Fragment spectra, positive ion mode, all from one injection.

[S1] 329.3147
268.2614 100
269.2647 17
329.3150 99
[M+H]+ of C19H40N2O2; probably N,N-dimethyl-3-(tetradecanoylamino)propan-1-amine oxide, CCCCCCCCCCCCCC(=O)NCCC[N+](C)(C)[O-] or a near isomer. Elutes at 318 s.
Peak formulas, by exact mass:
  268.2614: C17H34NO+ loss of C2H7NO
  329.3150: precursor
Ranked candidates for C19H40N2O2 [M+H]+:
  N,N-dimethyl-3-(tetradecanoylamino)propan-1-amine oxide, CCCCCCCCCCCCCC(=O)NCCC[N+](C)(C)[O-] (74%)
  something else (26%)

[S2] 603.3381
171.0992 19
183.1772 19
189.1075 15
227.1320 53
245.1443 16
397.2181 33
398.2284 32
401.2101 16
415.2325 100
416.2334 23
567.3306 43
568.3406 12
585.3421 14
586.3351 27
Best ion formula, uncertain: C30H51O12+. A better scan would help confirm this. Much of the strong signal is not assigned to this ion. Elutes at 320 s.

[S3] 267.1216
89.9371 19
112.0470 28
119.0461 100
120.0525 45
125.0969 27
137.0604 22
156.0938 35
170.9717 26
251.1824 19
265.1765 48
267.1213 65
Ion formula C14H19O5+; adduct and structure open. A better scan would help confirm this. Much of the strong signal is not assigned to this ion. Elutes at 320 s.

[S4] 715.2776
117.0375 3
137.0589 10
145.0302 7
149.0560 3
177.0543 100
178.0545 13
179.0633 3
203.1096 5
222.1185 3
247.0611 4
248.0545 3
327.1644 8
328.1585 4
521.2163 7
[M+H]+ of C40H42O12, probably COc1cc(C=CC(=O)OCC(Cc2ccc(O)c(OC)c2)C(COC(=O)C=Cc2ccc(O)c(OC)c2)Cc2ccc(O)c(OC)c2)ccc1O. Likely class: Dibenzylbutane lignans. Elutes at 320 s.
Peak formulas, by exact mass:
  137.0589: C8H9O2+ (*Cc1ccc(O)c(OC)c1)
  177.0543: C10H9O3+ feruloyl acylium
  327.1644: C13H27O9+
  521.2163: C30H33O8+
Ranked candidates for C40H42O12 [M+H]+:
  COc1cc(C=CC(=O)OCC(Cc2ccc(O)c(OC)c2)C(COC(=O)C=Cc2ccc(O)c(OC)c2)Cc2ccc(O)c(OC)c2)ccc1O (71%)
  COc1ccc(C=CC(=O)OCC(Cc2ccc(O)c(OC)c2)C(COC(=O)C=Cc2ccc(O)c(OC)c2)Cc2ccc(O)c(OC)c2)cc1O (4%)
  something else (25%)

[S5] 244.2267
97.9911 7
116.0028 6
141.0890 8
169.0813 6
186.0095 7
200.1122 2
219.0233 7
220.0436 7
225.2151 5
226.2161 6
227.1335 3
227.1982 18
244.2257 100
Ion formula C14H30NO2+; adduct and structure open. Elutes at 323 s.

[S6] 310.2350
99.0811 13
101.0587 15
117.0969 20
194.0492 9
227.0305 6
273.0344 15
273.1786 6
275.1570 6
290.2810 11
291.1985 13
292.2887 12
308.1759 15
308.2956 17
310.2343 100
Ion formula C16H33NNaO3+; adduct and structure open. This ion alone may not settle the call. Elutes at 324 s.

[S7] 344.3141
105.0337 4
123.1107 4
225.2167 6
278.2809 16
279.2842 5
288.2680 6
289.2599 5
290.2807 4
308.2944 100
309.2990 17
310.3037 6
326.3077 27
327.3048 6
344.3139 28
C20H42NO3+; most likely C20H41NO3 as [M+H]+. No structure assigned. A better scan would help confirm this. Elutes at 325 s.
Peak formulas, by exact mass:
  308.2944: C20H38NO+ loss of 2 H2O
  344.3139: precursor

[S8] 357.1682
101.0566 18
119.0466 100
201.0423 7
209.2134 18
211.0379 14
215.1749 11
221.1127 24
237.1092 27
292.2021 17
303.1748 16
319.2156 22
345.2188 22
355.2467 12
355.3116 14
Best ion formula, uncertain: C21H25O5+. A better scan would help confirm this. Much of the strong signal is not assigned to this ion. Elutes at 330 s.

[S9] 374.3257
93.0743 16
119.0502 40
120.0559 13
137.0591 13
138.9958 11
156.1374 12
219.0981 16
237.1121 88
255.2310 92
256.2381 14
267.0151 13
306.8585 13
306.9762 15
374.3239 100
Best ion formula, uncertain: C21H44NO4+. Elutes at 331 s.

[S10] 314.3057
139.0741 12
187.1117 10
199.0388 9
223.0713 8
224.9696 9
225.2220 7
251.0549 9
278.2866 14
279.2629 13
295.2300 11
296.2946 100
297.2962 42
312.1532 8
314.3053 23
C19H40NO2+; most likely C19H39NO2 as [M+H]+. No structure assigned. Elutes at 343 s.

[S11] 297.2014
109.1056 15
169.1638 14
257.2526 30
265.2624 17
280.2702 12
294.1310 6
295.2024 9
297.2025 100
Best ion formula, uncertain: C15H30NaO4+. This ion alone may not settle the call. Elutes at 349 s.

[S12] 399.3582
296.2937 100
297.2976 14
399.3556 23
[M+H]+ of C23H46N2O3; probably pendecamaine, CCCCCCCCCCCCCCCC(=O)NCCC[N+](C)(C)CC(=O)[O-] or a near isomer. Likely class: Carboxylic acids and derivatives. Elutes at 350 s.
Peak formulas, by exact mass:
  296.2937: C19H38NO+
  399.3556: precursor
Ranked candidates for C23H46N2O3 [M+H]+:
  pendecamaine, CCCCCCCCCCCCCCCC(=O)NCCC[N+](C)(C)CC(=O)[O-] (80%)
  something else (20%)

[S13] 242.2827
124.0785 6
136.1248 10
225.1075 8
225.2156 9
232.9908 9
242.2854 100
Best ion formula, uncertain: C16H36N+. Elutes at 353 s.

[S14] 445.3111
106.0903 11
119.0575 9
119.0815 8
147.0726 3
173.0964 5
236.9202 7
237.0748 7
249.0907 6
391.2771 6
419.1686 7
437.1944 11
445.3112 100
Best ion formula, uncertain: C22H46NaO7+. This ion alone may not settle the call. Elutes at 356 s.

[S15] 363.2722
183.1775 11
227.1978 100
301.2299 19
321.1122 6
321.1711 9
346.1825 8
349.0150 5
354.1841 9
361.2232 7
Best ion formula, uncertain: C19H39O6+. A better scan would help confirm this. Much of the strong signal is not assigned to this ion. Elutes at 356 s.

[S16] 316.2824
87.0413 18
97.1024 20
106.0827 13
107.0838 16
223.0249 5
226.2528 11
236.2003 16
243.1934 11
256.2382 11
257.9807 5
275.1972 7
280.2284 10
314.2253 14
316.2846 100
Best ion formula, uncertain: C18H38NO3+. A better scan would help confirm this. Elutes at 357 s.

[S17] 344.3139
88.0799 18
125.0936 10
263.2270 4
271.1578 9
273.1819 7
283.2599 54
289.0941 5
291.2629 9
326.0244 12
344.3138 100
Ion formula C20H42NO3+; adduct and structure open. A better scan would help confirm this. Elutes at 358 s.

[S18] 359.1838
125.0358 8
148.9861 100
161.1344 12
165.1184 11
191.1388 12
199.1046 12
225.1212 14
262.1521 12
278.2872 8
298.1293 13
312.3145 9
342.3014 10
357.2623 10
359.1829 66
Best ion formula, uncertain: C16H32NaO5S+. A better scan would help confirm this. Much of the strong signal is not assigned to this ion. Elutes at 359 s.

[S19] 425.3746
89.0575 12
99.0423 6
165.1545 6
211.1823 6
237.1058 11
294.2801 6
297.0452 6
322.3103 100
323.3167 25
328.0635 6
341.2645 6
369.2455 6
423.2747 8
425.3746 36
Best ion formula, uncertain: C25H49N2O3+. Likely class: Carboxylic acids and derivatives. Elutes at 361 s.
Peak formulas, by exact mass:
  294.2801: C19H36NO+
  322.3103: C21H40NO+
  425.3746: precursor
Ranked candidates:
  CCCCCCCCC=CCCCCCCCC(=O)NCCC[N+](C)(C)CC(=O)[O-] as [M+H]+ (43%)
  CCCCCCCCC=CCCCCCCCC(=O)NCCC[N+](C)(C)CC(=O)O as [M]+ (5%)
  something else (52%)

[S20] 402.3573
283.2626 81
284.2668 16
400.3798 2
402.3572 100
Ion formula C23H48NO4+; adduct and structure open. A better scan would help confirm this. Elutes at 361 s.
Peak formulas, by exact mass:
  283.2626: C18H35O2+
  402.3572: precursor

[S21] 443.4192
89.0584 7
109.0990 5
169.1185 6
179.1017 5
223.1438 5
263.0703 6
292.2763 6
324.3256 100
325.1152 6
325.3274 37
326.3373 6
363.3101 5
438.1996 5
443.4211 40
Best ion formula, uncertain: C26H55N2O3+. Elutes at 365 s.
Peak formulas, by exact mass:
  324.3256: C21H42NO+
  443.4211: precursor
Ranked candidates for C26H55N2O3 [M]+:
  CCCCCCCCCCCCCCCCCC(=O)NCCC[N+](C)(C)CC(O)CO (6%)
  CC(C)CCCCCCCCCCCCCCC(=O)NCCC[N+](C)(C)CC(O)CO (4%)
  something else (90%)

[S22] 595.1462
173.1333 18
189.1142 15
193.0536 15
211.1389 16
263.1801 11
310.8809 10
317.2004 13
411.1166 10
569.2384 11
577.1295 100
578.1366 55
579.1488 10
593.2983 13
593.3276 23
Best ion formula, uncertain: C30H27O13+. A better scan would help confirm this. Elutes at 365 s.

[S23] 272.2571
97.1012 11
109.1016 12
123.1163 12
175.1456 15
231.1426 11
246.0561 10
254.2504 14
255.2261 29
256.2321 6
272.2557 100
Ion formula C16H34NO2+; adduct and structure open. Elutes at 366 s.

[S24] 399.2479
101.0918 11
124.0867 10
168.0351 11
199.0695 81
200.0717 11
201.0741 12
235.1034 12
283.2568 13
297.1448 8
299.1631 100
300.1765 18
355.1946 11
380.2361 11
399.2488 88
Ion formula C18H40O7P+; adduct and structure open. A better scan would help confirm this. Elutes at 368 s.

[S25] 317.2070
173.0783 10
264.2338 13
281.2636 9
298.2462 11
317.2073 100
Best ion formula, uncertain: C18H30NaO3+. This ion alone may not settle the call. Elutes at 368 s.

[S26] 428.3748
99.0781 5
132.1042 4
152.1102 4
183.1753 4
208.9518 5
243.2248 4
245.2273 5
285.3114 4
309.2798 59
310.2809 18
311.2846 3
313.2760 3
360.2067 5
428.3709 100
Ion formula C25H50NO4+; adduct and structure open. A better scan would help confirm this. Elutes at 372 s.
Peak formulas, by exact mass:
  183.1753: C12H23O+
  309.2798: C20H37O2+
  428.3709: precursor

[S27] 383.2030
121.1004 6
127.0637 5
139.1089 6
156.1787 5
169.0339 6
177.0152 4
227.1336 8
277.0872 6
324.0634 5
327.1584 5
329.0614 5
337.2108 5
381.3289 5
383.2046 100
Ion formula C18H32NaO7+; adduct and structure open. A better scan would help confirm this. Elutes at 375 s.

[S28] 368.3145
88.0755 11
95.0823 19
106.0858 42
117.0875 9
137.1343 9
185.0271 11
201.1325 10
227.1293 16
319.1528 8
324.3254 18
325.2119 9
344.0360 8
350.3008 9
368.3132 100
A weak lead: FA 18:2 amide of diethanolamine, C22H41NO3, [M+H]+. Elutes at 382 s.

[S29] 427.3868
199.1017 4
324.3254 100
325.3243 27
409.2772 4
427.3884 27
Best ion formula, uncertain: C25H51N2O3+. A better scan would help confirm this. Elutes at 384 s.
Peak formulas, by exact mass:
  324.3254: C21H42NO+
  427.3884: precursor
Ranked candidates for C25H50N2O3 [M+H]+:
  carboxymethyl-dimethyl-[3-(octadecanoylamino)propyl]azanium, CCCCCCCCCCCCCCCCCC(=O)NCCC[N+](C)(C)CC(=O)[O-] (35%)
  CC(C)CCCCCCCCCCCCCCC(=O)NCCC[N+](C)(C)CC(=O)[O-] (6%)
  something else (59%)

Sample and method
Sample origin: Homo sapiens
MS platform: maXis
Preparation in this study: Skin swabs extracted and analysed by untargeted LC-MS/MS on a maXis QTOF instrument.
Sample: clinical group: healthy; material: skin swab
Project: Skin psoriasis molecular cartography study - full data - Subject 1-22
Keywords: Skin, Psoriasis
